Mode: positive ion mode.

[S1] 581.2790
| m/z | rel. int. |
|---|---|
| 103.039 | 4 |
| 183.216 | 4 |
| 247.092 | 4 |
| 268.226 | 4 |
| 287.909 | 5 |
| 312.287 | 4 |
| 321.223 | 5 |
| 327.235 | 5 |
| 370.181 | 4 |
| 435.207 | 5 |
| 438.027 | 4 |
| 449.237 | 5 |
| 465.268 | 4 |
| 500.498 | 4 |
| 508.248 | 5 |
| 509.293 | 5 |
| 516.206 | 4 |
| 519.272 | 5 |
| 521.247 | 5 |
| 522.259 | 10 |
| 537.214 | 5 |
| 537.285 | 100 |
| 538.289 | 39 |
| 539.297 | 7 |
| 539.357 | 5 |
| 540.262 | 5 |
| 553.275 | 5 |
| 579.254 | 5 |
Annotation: Tentative composition C34H37N4O5+. This scan alone may not settle the call. Estimated probability 0.71. Observed at 11.0 min.
Possible structures for C34H36N4O5 [M+H]+ (probability): C=Cc1c2[nH]c(c1C)C=C1NC(=C3c4[nH]c(c(C)c4C(=O)C3C(=O)O)C=c3[nH]c(c(C)c3CC)=C2)C(CCC(=O)O)C1C: 28%; C=Cc1c(C)c2cc3nc(c(CC(=O)O)c4[nH]c(cc5nc(cc1[nH]2)C(C)=C5CC)c(C)c4C(=O)O)C(CCC=O)C3C: 5%; CCC1=C(C)c2cc3nc(cc4[nH]c(c5c6[nH]c(cc1n2)c(C)c6C(=O)OC5=O)C(CCC(=O)O)C4C)C(C)=C3C(C)C: 5%; something else: 62%
Fragment ions: 553.275 C33H37N4O4+ loss of CO; 537.285 C33H37N4O3+ loss of CO2; 537.214 C31H29N4O5+ loss of C3H8; 521.247 C33H33N2O4+ loss of CH4N2O; 519.272 C33H35N4O2+ loss of CH2O3; 509.293 C32H37N4O2+ loss of C2O3; 508.248 C33H34NO4+ loss of CH3N3O; 449.237 C29H29N4O+ loss of C5H8O4; 370.181 C25H24NO2+; 321.223 C23H29O+; 103.039 C4H7O3+

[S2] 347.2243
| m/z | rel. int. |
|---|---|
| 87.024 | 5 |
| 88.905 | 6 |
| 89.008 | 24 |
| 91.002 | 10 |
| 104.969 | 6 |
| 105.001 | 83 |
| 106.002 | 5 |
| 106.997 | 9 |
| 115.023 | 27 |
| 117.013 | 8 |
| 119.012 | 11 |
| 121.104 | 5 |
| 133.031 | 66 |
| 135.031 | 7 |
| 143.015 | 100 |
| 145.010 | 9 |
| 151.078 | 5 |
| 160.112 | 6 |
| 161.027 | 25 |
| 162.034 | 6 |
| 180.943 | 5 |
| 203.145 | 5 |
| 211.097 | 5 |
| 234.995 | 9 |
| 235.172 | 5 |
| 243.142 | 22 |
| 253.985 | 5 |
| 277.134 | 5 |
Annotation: Tentative composition C18H35O4S+. Estimated probability 0.53. Observed at 11.5 min.
Fragment ions: 243.142 C13H23O2S+ loss of C5H12O2; 235.172 C12H27O2S+ loss of C6H8O2; 211.097 C8H19O4S+ loss of C10H16; 203.145 C11H23OS+ loss of C7H12O3; 161.027 C6H9O3S+ loss of C12H26O; 151.078 C6H15O2S+ loss of C12H20O2; 143.015 C6H7O2S+; 133.031 C5H9O2S+; 115.023 C5H7OS+; 105.001 C3H5O2S+; 91.002 C2H3O4+

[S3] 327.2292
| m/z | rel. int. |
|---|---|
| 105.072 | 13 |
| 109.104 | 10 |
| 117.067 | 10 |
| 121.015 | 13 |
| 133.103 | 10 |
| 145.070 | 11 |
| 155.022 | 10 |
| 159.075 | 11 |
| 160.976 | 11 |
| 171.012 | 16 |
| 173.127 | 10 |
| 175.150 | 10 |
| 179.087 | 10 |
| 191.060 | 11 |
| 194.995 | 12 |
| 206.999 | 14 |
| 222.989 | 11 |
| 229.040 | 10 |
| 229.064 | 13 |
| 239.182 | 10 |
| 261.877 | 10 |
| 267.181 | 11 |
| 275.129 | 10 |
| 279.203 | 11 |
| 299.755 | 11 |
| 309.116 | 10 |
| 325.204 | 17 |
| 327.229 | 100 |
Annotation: The ion is C20H32NaO2+. This ion alone may not settle the call. Much of the strong signal is not assigned to this ion. Observed at 11.0 min.

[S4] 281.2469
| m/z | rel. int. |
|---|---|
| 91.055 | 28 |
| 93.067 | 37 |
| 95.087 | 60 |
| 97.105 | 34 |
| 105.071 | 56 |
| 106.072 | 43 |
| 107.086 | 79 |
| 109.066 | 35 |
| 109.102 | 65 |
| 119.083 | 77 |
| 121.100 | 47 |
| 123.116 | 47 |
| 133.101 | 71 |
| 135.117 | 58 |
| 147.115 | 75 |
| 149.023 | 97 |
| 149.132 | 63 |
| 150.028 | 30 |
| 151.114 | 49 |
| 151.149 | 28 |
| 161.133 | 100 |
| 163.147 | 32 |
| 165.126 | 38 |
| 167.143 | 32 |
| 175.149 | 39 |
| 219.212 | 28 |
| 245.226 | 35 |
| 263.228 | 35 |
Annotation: The ion is C18H33O2+. Estimated probability 1.00. Observed at 12.0 min.
Fragment ions: 245.226 C18H29+ loss of 2 H2O; 219.212 C16H27+ loss of C2H6O2; 167.143 C11H19O+ loss of C7H14O; 165.126 C11H17O+ loss of C7H16O; 163.147 C12H19+ loss of C6H14O2; 151.149 C11H19+ loss of C7H14O2; 149.132 C11H17+ loss of C7H16O2; 147.115 C11H15+ loss of C7H18O2; 135.117 C10H15+ loss of C8H18O2; 133.101 C10H13+ loss of C8H20O2; 123.116 C9H15+ loss of C9H18O2; 121.100 C9H13+ loss of C9H20O2; 109.102 C8H13+ loss of C10H20O2; 109.066 C7H9O+ loss of C11H24O; 107.086 C8H11+ loss of C10H22O2; 105.071 C8H9+ loss of C10H24O2; 95.087 C7H11+ loss of C11H22O2; 91.055 C7H7+ loss of C11H26O2

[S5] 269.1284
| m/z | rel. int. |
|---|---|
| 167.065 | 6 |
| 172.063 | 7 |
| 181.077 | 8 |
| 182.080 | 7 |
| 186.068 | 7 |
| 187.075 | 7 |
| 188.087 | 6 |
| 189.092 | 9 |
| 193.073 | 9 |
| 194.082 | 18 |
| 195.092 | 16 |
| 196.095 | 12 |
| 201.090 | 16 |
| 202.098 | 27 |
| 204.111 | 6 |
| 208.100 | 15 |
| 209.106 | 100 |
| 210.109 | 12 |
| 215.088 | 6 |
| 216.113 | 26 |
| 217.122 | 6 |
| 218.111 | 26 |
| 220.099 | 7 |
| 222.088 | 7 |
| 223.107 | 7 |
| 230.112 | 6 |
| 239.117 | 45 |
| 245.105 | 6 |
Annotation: Mass differences fit CH2O to 239.117, C2H4O2 to 209.106. Tentative formulas, best first: C16H17N2O2+ (score 0.73, explains 78%). The first would be C16H16N2O2 as [M+H]+. Assuming C16H17N2O2+: fragments: 239.117 C15H15N2O+, 209.106 C14H13N2+, 201.090 C13H13O2+, 195.092 C13H11N2+, 193.073 C13H9N2+, 189.092 C12H13O2+, 187.075 C12H11O2+, 181.077 C12H9N2+. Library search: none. Observed at 10.6 min.

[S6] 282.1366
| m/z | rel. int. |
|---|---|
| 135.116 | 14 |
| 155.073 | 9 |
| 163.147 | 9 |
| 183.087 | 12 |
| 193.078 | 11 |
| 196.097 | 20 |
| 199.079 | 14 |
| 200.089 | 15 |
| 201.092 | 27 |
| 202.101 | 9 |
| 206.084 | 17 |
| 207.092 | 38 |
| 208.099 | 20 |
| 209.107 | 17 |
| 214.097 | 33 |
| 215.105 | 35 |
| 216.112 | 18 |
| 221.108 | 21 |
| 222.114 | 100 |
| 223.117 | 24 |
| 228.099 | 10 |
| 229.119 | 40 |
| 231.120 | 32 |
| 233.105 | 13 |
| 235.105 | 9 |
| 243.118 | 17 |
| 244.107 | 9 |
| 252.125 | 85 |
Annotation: Mass differences fit CH2O to 252.125, C2H4O2 to 222.114. Formula: undetermined. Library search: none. Observed at 11.6 min.

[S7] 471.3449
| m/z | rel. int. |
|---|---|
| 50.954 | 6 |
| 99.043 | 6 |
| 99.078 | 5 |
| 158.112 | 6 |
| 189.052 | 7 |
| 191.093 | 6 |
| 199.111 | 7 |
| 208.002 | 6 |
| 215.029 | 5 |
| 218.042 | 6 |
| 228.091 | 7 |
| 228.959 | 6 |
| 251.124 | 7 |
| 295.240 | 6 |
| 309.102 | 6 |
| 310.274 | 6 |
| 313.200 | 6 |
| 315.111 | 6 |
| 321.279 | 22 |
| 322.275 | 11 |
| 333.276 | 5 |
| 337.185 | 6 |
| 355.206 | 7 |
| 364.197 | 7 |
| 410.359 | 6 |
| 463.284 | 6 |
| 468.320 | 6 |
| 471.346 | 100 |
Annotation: Tentative composition C30H47O4+. This scan alone may not settle the call. Observed at 10.9 min.

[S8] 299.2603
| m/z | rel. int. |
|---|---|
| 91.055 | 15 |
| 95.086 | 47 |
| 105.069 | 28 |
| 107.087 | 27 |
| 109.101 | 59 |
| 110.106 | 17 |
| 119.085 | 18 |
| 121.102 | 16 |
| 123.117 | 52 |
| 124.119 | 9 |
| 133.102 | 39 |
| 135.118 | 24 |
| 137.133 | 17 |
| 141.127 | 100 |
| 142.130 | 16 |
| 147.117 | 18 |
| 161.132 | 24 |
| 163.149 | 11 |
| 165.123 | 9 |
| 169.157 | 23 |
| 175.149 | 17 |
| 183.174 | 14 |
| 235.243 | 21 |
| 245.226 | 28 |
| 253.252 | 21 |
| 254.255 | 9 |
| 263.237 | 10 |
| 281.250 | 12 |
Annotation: [M+H]+ of C18H34O3; best candidate, uncertain: 10-Oxooctadecanoic acid, CCCCCCCCC(=O)CCCCCCCCC(=O)O. Estimated probability 0.63. Observed at 10.7 min.
Possible structures for C18H34O3 [M+H]+ (probability): 10-Oxooctadecanoic acid, CCCCCCCCC(=O)CCCCCCCCC(=O)O: 63%; FA 18:1+1O, CCCCCCCCC1OC1CCCCCCCC(=O)O: 4%; something else: 33%
Fragment ions: 263.237 C18H31O+ loss of 2 H2O; 253.252 C17H33O+ loss of CH2O2; 245.226 C18H29+ loss of 3 H2O; 235.243 C17H31+ loss of CH2O2 + H2O; 183.174 C12H23O+ loss of C6H12O2; 169.157 C11H21O+ loss of C7H14O2; 163.149 C12H19+ loss of C6H16O3; 161.132 C12H17+ loss of C6H18O3; 147.117 C11H15+ loss of C7H20O3; 141.127 C9H17O+ loss of C9H18O2; 137.133 C10H17+ loss of C8H18O3; 135.118 C10H15+ loss of C8H20O3; 133.102 C10H13+ loss of C8H22O3; 123.117 C9H15+ loss of C9H20O3; 121.102 C9H13+ loss of C9H22O3; 119.085 C9H11+ loss of C9H24O3; 109.101 C8H13+ loss of C10H22O3; 107.087 C8H11+ loss of C10H24O3; 105.069 C8H9+ loss of C10H26O3; 95.086 C7H11+; 91.055 C7H7+

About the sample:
Sample origin: Homo sapiens
Instrument: maXis
Study design: MS/MS data were collected from human stool samples in a time course study.
Material: stool
Method: maXis instrument, MS/MS
Study: Human Stool Study from Human Stool
